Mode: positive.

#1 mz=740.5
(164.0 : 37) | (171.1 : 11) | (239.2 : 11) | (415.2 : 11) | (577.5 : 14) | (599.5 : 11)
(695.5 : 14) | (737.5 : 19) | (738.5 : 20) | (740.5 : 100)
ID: Best ion formula, uncertain: C39H76NNaO8P+. This ion alone may not settle the call. It comes off at 502 s.

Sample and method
Organism: Pseudomonas
Mass spectrometer: maXis
Study design: Pseudomonas isolates from human cystic fibrosis lungs were cultured and extracted with ethyl acetate or methanol for metabolomics. Controls are solvent or medium blanks. The design compares extraction solvents across isolates.
Preparation in this study: Bacterial cultures extracted with ethyl acetate or methanol; LC-MS on a maXis qTOF.
Sample metadata: extract: methanol
Project: Pseudomonas Isolates HumanLung CF
